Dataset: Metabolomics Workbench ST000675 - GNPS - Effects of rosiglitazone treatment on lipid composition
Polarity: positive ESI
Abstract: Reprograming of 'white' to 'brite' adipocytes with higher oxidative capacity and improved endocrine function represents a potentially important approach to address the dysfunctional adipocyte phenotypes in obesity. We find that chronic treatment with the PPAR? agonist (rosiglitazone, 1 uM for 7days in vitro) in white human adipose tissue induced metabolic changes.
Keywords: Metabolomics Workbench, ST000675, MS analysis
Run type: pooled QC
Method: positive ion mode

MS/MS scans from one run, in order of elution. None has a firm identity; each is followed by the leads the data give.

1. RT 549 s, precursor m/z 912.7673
575.5016 40 C37H67O4+, 577.5206 17 C37H69O4+, 597.4884 6 C39H65O4+, 601.5162 10,
613.4852 12 C39H65O5+, 615.4973 18 C39H67O5+, 621.4877 11, 877.7294 88 C57H97O6+ (loss of H2O + NH3),
895.7410 28 C57H99O7+ (loss of NH3), 912.7640 100 C57H102NO7+ (precursor)
Best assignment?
Tentative composition C57H102NO7+.

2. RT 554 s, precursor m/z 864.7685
261.2215 11 C18H29O+, 313.2772 3, 551.5039 36 C35H67O4+, 565.4796 4,
573.4881 50, 577.5223 7 C37H69O4+, 591.5078 5, 811.7258 13 C53H95O5+ (loss of 2 H2O + NH3),
829.7289 100 C53H97O6+ (loss of H2O + NH3), 864.7646 66 C53H102NO7+ (precursor)
What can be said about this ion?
Ion C53H102NO7+, likely [M+NH4]+ of C53H98O7; structure open. Class: Glycerolipids.

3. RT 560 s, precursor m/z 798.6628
149.0238 1, 161.1315 3, 391.2848 8 C24H39O4+, 499.3856 2,
501.3956 14 C32H53O4+, 525.3979 18 C34H53O4+, 527.4062 3, 575.5059 53 C37H67O4+,
780.5552 1, 798.6611 100 C50H88NO6+ (precursor)
Best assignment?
Tentative composition C50H88NO6+.

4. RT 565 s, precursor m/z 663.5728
135.1183 3, 147.1172 3, 161.1325 4 C12H17+, 179.1404 3,
243.2121 2, 247.2462 3, 277.2171 14 C18H29O2+, 295.2282 26 C18H31O3+,
369.3532 100 C27H45+, 663.5745 27 C45H75O3+ (precursor)
Identity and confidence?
Ion C45H75O3+, likely [M+H]+ of C45H74O3; structure open. Class: Steroids and steroid derivatives.
Chance of each structure for C45H74O3 [M+H]+: 0.14 CCCCCc1oc(CCCCCCC(=O)OC2CCC3(C)C(=CCC4C3CCC3(C)C(C(C)CCCC(C)C)CCC43)C2)c(C)c1C; 0.86 not listed

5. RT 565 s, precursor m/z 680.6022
147.1178 3, 243.2108 3, 277.2171 13 C18H29O2+, 295.2279 26 C18H31O3+,
369.3524 100 C27H45+, 495.2688 5, 551.3296 5, 607.3887 9,
663.4566 17, 663.5710 40 C45H75O3+ (loss of NH3)
Annotation?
[M+NH4]+ of C45H74O3; a weak lead is CCCc1oc(CCCCCCCCC(=O)OC2CCC3(C)C(=CCC4C3CCC3(C)C(C(C)CCCC(C)C)CCC43)C2)c(C)c1C or something close to it. Class: Steroids and steroid derivatives.
Chance of each structure for C45H74O3 [M+NH4]+: 0.14 CCCCCc1oc(CCCCCCC(=O)OC2CCC3(C)C(=CCC4C3CCC3(C)C(C(C)CCCC(C)C)CCC43)C2)c(C)c1C; 0.10 CCCc1oc(CCCCCCCCC(=O)OC2CCC3(C)C(=CCC4C3CCC3(C)C(C(C)CCCC(C)C)CCC43)C2)c(C)c1C; 0.76 not listed

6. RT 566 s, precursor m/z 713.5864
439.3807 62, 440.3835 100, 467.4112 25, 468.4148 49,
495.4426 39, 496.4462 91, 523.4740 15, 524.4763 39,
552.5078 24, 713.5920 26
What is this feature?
Ion formula C47H78NaO3+; adduct and structure open. This ion alone may not settle the call. Much of the strong signal is not assigned to this ion.

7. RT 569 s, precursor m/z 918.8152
261.2210 6 C18H29O+, 599.5005 17, 601.5217 29 C39H69O4+, 603.5354 17 C39H71O4+,
605.5501 12 C39H73O4+, 619.5242 7, 627.5336 5, 865.7547 9,
883.7720 100 C57H103O6+ (loss of H2O + NH3), 918.8047 99 C57H108NO7+ (precursor)
Best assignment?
Tentative composition C57H108NO7+.

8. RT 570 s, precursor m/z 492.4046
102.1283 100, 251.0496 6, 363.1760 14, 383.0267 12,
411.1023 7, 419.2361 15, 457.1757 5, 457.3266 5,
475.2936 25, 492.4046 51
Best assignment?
Small ions: 102.1283 C6H16N+. Ranked ion formulas (unconfirmed): C30H54NO4+ (26% of fragment height). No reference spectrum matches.

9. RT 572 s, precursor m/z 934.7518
88.1134 19, 599.5082 8 C39H67O4+, 615.5079 14, 623.5014 100 C41H67O4+,
625.5207 52 C41H69O4+, 627.5281 11, 649.5195 9 C43H69O4+, 770.6270 12 C48H84NO6+,
917.7225 43 C59H97O7+ (loss of NH3), 917.7812 13
Which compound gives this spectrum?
Ion C59H100NO7+, likely [M+NH4]+ of C59H96O7; structure open. Class: Glycerolipids.

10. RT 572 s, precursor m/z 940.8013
337.2758 12 C21H37O3+, 577.5222 39 C37H69O4+, 579.5418 10, 595.4728 15 C39H63O4+,
603.5364 32 C39H71O4+, 619.4751 13, 621.4906 100, 623.5008 12,
905.7636 72 C59H101O6+ (loss of H2O + NH3), 923.7271 26
Which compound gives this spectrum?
Tentative composition C59H106NO7+. A better scan would help confirm this.

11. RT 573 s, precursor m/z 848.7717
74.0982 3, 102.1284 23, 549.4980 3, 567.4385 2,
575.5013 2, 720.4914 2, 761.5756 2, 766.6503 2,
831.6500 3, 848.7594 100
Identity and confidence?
Tentative composition C53H102NO6+. Class: Glycerolipids.

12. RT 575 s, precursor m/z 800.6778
161.1316 4, 501.3968 18 C32H53O4+, 527.4090 20 C34H55O4+, 577.5227 66 C37H69O4+,
795.6499 2, 795.6645 2, 800.6822 100 C50H90NO6+ (precursor)
Annotation?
Tentative composition C50H90NO6+.

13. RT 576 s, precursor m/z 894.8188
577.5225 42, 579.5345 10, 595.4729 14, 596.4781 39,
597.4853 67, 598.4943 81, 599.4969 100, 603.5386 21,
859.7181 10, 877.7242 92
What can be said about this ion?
Tentative composition C55H108NO7+. A better scan would help confirm this.

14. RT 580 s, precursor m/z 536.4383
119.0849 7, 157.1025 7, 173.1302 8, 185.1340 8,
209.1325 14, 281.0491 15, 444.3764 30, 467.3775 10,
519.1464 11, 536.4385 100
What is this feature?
Small ions: 157.1025 C12H13+. Formula: undetermined. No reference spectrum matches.

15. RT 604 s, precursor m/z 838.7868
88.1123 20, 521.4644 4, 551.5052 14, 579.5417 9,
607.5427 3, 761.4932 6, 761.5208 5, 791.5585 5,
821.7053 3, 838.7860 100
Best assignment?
Ion formula C52H104NO6+; adduct and structure open. A better scan would help confirm this.

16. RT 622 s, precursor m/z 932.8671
74.0990 4, 75.1015 1, 88.1140 2, 102.1293 12,
577.5119 1, 603.5335 2 C39H71O4+, 651.5351 1, 914.8646 1,
915.9172 1, 932.8615 100 C59H114NO6+ (precursor)
What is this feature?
Tentative composition C59H114NO6+. A better scan would help confirm this.

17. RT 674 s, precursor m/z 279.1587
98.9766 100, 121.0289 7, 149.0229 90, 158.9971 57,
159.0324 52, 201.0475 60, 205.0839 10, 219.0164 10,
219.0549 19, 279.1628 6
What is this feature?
Probably not a sample metabolite as such: calcium adduct ion, CaC10H27N2O4+.

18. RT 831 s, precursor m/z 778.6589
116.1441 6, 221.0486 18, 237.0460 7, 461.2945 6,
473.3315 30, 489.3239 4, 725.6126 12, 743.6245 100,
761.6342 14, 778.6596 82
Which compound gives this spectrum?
Neutral losses: NH3 to 761.6342, H2O + NH3 to 743.6245. Small ions: 116.1441 C7H18N+. Formula: undetermined. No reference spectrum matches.

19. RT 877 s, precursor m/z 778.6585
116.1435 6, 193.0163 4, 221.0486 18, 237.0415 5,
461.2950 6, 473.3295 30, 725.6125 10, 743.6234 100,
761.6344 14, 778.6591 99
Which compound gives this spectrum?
Neutral losses: NH3 to 761.6344, H2O + NH3 to 743.6234. Small ions: 116.1435 C7H18N+. Formula: undetermined. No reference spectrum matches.

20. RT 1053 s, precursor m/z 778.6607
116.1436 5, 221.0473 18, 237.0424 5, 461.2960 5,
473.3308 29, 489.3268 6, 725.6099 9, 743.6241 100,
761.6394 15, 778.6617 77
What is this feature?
Neutral losses: H2O + NH3 to 743.6241. Small ions: 116.1436 C7H18N+. Formula: undetermined. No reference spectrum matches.

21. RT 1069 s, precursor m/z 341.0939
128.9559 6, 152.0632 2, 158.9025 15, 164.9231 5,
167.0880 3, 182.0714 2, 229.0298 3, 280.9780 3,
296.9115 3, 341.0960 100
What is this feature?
Tentative composition C19H18O4P+. A better scan would help confirm this.

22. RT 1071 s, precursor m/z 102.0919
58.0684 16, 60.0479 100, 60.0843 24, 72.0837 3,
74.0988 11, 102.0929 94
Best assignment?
Tentative composition C5H12NO+.

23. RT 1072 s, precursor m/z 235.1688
57.0707 2 C4H9+, 57.0739 2, 123.0422 3, 128.9511 6,
152.1163 1, 179.1072 21 C11H15O2+ (loss of C4H8), 216.9461 3, 217.0958 4,
218.1108 4, 235.1714 100 C15H23O2+ (precursor)
Identity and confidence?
Ion C15H23O2+, likely [M+H]+ of C15H22O2; structure open. A better scan would help confirm this.
Chance of each structure for C15H22O2 [M+H]+: 0.42 Petasol, C=C(C)C1CC2(C)C(=CC1=O)CCC(O)C2C; 0.58 not listed

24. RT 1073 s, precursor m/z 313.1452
91.0552 64 C7H7+, 121.0278 3, 149.0233 100 C8H5O3+, 205.0872 24 C12H13O3+,
239.0773 7, 249.8914 4
Best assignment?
[M+H]+ of C19H20O4; probably Benzyl butyl phthalate, CCCCOC(=O)c1ccccc1C(=O)OCc1ccccc1 or a near isomer. Class: Benzene and substituted derivatives.
Chance of each structure for C19H20O4 [M+H]+: 0.45 Benzyl butyl phthalate, CCCCOC(=O)c1ccccc1C(=O)OCc1ccccc1; 0.55 not listed

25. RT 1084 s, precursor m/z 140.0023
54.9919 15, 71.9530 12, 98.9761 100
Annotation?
Likely inorganic or metal-containing ion.

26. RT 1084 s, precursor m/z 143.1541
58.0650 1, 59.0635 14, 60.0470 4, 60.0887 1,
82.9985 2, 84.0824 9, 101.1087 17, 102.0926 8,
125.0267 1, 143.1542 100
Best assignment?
Ion C8H19N2+, likely [M+H]+ of C8H18N2; structure open.

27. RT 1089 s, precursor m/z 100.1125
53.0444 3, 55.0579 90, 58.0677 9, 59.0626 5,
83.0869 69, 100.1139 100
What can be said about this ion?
Ion formula C6H14N+; adduct and structure open.

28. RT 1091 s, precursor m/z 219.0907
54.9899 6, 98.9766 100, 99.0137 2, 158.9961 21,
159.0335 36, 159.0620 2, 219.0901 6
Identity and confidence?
Likely metal adduct ion.

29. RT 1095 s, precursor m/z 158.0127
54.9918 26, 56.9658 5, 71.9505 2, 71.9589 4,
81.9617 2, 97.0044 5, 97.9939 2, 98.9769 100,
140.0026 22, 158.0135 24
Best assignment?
Likely inorganic or metal-containing ion.

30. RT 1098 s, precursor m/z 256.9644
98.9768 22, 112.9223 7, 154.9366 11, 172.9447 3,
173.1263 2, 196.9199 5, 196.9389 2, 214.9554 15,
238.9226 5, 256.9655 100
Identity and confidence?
Likely inorganic or metal-containing ion.
